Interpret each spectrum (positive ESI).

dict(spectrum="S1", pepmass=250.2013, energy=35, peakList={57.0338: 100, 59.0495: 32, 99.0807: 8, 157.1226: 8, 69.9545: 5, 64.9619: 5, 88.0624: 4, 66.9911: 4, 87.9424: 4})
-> Ion formula probably C12H28NO4+. Estimated probability 0.67. Elutes at 220 s.
Structure candidates for C12H24O4 [M+NH4]+, most likely first: 0.31 C=CCOCC(C)OCC(C)OCC(C)O; 0.05 2-[2-(2-prop-2-enoxypropoxy)propoxy]propan-1-ol, C=CCOC(C)COC(C)COC(C)CO; 0.64 none of these

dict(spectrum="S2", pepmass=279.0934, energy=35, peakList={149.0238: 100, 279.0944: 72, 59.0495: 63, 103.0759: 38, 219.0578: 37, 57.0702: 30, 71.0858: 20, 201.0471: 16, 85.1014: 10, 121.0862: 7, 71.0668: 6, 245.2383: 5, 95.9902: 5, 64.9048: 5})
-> Ion formula probably C18H16OP+. The spectrum may be mixed. Elutes at 220 s.

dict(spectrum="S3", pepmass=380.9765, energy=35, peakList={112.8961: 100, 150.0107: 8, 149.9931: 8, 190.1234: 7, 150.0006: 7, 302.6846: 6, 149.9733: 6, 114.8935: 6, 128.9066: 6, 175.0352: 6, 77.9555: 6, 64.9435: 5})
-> Reads as inorganic or metal-containing ion. Estimated probability 0.80. Elutes at 220 s.

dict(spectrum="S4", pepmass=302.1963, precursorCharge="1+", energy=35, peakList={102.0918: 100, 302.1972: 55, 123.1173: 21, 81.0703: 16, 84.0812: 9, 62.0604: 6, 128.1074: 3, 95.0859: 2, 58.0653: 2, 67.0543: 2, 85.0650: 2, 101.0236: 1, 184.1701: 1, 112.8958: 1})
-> Tentatively CC1(C)CC(OC(=O)CCC(=O)O)CC(C)(C)N1CCO (C15H27NO5, [M+H]+). Estimated probability 0.64. Elutes at 221 s.
Structure candidates for C15H27NO5 [M+H]+, most likely first: 0.64 CC1(C)CC(OC(=O)CCC(=O)O)CC(C)(C)N1CCO; 0.05 CC1(C)CC(O)CC(C)(C)N1CCOC(=O)CCC(=O)O; 0.04 CCON1C(C)(C)CC(OC(=O)CCC(=O)O)CC1(C)C; 0.03 CC(O)N1C(C)(C)CC(OC(=O)CCC(=O)O)CC1(C)C; 0.24 none of these

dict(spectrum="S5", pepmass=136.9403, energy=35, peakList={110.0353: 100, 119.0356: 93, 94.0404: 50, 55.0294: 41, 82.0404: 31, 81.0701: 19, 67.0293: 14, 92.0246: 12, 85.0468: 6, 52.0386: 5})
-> No formula scored well. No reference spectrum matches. The spectrum may be mixed. Elutes at 221 s.

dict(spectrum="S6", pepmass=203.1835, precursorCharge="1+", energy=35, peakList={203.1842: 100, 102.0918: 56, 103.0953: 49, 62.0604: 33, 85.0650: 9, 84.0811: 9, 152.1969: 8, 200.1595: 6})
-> Composition C11H24NO2+; not identified further. What was isolated is the M+1 isotope of that ion. Estimated probability 0.98. Elutes at 222 s.

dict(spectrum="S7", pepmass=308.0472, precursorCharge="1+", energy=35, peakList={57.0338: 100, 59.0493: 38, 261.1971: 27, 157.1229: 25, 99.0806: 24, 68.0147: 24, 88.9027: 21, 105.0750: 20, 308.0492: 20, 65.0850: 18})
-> [M+K]+ of C10H12N4O5; a weak lead is Inosine, O=c1nc[nH]c2c1ncn2C1OC(CO)C(O)C1O or something close to it. What was isolated is the M+1 isotope of that ion. Estimated probability 0.66. Elutes at 222 s.

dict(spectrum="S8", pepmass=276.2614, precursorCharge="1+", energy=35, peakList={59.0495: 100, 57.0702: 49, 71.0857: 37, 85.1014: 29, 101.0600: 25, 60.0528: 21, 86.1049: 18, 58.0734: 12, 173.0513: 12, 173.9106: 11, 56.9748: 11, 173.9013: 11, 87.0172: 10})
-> C16H35O3+; most likely C16H34O3 as [M+H]+. No structure assigned. What was isolated is the M+1 isotope of that ion. Estimated probability 0.90. Elutes at 222 s.

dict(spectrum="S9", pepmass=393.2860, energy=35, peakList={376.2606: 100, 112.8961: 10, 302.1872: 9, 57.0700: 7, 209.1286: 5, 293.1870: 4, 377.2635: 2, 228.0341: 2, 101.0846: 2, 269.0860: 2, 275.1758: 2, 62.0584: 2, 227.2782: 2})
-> Neutral losses: NH3 to 376.2606. Peaks explained: 376.2606 C21H34N3O3+, 209.1286 C11H17N2O2+, 57.0700 C4H9+. [M+NH4]+ of C21H33N3O3; a weak lead is CC(C)(C)C(=O)Nc1cc(NC(=O)C(C)(C)C)cc(NC(=O)C(C)(C)C)c1 or something close to it. Class: Benzene and substituted derivatives. Estimated probability 0.51. Elutes at 222 s.
Structure candidates for C21H33N3O3 [M+NH4]+, most likely first: 0.36 CC(C)(C)C(=O)Nc1cc(NC(=O)C(C)(C)C)cc(NC(=O)C(C)(C)C)c1; 0.64 none of these

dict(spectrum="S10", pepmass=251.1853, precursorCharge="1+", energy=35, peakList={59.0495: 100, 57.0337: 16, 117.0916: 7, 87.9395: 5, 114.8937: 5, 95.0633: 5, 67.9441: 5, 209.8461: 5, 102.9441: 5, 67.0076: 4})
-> [M+H]+ of C12H26O5; a weak lead is Tetrapropylene glycol, CC(O)COC(C)COC(C)COC(C)CO or something close to it. Class: Organooxygen compounds. Estimated probability 0.51. Elutes at 222 s.
Structure candidates for C12H26O5 [M+H]+, most likely first: 0.38 Tetrapropylene glycol, CC(O)COC(C)COC(C)COC(C)CO; 0.07 CC(O)COCC(C)OC(C)COCC(C)O; 0.06 1-[2-[2-(2-hydroxypropoxy)propoxy]propoxy]propan-2-ol, CC(O)COCC(C)OCC(C)OCC(C)O; 0.04 3-[3-[3-(3-hydroxypropoxy)propoxy]propoxy]propan-1-ol, OCCCOCCCOCCCOCCCO; 0.45 none of these

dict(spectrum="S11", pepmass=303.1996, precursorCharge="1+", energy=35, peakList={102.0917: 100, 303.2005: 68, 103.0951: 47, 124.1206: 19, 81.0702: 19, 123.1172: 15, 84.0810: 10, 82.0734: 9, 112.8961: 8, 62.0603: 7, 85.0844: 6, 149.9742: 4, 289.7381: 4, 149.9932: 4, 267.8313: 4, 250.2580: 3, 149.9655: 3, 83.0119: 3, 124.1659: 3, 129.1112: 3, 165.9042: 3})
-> Tentatively CC1(C)CC(OC(=O)CCC(=O)O)CC(C)(C)N1CCO (C15H27NO5, [M+H]+). What was isolated is the M+1 isotope of that ion. Estimated probability 0.59. Elutes at 222 s.

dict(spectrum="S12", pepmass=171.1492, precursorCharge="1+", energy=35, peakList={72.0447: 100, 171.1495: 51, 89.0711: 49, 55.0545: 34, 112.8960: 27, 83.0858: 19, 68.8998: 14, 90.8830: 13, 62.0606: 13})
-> Peaks explained: 89.0711 C3H9N2O+, 72.0447 C3H6NO+. Tentatively 3-Cyclohexyl-1,1-dimethylurea, CN(C)C(=O)NC1CCCCC1 (C9H18N2O, [M+H]+). Estimated probability 0.59. Elutes at 223 s.
Structure candidates for C9H18N2O [M+H]+, most likely first: 0.59 3-Cyclohexyl-1,1-dimethylurea, CN(C)C(=O)NC1CCCCC1; 0.05 N,N,4,4,6-pentamethyl-5,6-dihydro-1,3-oxazin-2-amine, CC1CC(C)(C)N=C(N(C)C)O1; 0.36 none of these

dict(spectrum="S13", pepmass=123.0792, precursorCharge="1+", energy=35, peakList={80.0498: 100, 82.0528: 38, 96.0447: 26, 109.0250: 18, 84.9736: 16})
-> Low-mass fragments fit 80.0498 C5H6N+. No formula scored well. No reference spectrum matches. The spectrum may be mixed. Elutes at 224 s.

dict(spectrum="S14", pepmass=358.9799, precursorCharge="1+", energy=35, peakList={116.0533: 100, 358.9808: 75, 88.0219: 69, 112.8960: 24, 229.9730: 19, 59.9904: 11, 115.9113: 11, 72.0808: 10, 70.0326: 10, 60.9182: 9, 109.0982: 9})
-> Reads as aluminium adduct ion (AlC15H8O7S+). Estimated probability 0.62. Elutes at 224 s.

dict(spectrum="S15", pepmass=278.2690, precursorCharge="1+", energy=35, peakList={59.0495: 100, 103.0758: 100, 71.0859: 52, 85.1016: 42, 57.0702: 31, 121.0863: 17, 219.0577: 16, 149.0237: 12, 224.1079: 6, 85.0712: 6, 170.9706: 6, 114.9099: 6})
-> Fragments: 103.0758 C5H11O2+, 59.0495 C3H7O+. [M+NH4]+ of C15H32O3; a weak lead is 1-[2-(2-methoxyethoxy)ethoxy]decane, CCCCCCCCCCOCCOCCOC or something close to it. Estimated probability 0.52. Elutes at 224 s.
Structure candidates for C15H32O3 [M+NH4]+, most likely first: 0.52 1-[2-(2-methoxyethoxy)ethoxy]decane, CCCCCCCCCCOCCOCCOC; 0.04 2-(1-decoxypropan-2-yloxy)ethanol, CCCCCCCCCCOCC(C)OCCO; 0.44 none of these

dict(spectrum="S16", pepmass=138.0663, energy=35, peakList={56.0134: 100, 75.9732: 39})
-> Composition C6H8N3O+; not identified further. This scan alone may not settle the call. Estimated probability 0.96. Elutes at 225 s.

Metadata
Organism: Vibrio cholerae
Instrument: Thermo Fusion Orbitrap
Study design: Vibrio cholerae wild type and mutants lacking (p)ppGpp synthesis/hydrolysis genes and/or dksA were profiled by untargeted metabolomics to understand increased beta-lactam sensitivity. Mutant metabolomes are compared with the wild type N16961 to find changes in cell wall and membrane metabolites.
Sample metadata: method: hilic pos; strain: N16961 background; genotype: wild type; material: bacterial cells
Data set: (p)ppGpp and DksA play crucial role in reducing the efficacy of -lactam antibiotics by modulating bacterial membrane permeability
